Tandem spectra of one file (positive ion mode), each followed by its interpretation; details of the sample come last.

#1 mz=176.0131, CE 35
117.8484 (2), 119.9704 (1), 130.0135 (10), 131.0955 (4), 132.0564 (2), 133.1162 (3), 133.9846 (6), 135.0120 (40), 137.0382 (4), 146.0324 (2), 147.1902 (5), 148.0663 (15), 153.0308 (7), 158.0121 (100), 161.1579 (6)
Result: Likely inorganic or metal-containing ion. This scan alone may not settle the call. It comes off at 470 s.

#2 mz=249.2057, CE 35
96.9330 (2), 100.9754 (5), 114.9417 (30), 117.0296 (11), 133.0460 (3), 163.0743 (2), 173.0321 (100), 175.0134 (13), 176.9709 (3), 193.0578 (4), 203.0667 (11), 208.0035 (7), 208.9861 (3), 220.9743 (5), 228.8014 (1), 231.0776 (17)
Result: Likely inorganic or metal-containing ion. This scan alone may not settle the call. It comes off at 486 s.

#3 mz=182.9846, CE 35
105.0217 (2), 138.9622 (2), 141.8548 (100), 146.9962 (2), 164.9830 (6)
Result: Likely inorganic or metal-containing ion. It comes off at 505 s.

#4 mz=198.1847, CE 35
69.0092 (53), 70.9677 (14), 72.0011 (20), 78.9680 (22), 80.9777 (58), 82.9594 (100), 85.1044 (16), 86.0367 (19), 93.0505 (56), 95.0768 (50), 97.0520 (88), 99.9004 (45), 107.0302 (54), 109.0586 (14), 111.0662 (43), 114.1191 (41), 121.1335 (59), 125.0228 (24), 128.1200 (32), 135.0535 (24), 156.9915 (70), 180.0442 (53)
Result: Best ion formula, uncertain: C12H24NO+. This scan alone may not settle the call. Some main peaks are unassigned, so the spectrum may be mixed. It comes off at 507 s.

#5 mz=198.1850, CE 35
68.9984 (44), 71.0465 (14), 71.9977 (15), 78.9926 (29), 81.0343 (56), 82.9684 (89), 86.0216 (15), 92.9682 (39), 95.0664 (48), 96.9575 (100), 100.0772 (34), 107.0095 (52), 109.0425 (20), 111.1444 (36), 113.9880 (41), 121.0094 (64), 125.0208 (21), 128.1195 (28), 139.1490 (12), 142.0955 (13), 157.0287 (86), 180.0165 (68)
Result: Best ion formula, uncertain: C12H24NO+. Some main peaks are unassigned, so the spectrum may be mixed. It comes off at 474 s.

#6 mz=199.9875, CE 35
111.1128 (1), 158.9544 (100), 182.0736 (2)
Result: Likely inorganic or metal-containing ion. This scan alone may not settle the call. It comes off at 491 s.

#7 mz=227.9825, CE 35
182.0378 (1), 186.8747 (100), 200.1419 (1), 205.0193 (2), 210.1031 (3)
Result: Likely inorganic or metal-containing ion. This scan alone may not settle the call. It comes off at 474 s.

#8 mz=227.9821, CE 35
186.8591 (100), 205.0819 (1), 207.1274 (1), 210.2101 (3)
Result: Likely inorganic or metal-containing ion. This scan alone may not settle the call. It comes off at 504 s.

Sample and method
Listed for the study as a whole: Petroselinum crispum, blank sample
Acquired on: LTQ-FT (Thermo Fisher Scientific)
This injection: organism: Petroselinum crispum; treatment: cultivation shelf grown; cultivar: Paramount; tissue: root
Data set: LC-MS analysis of parsley
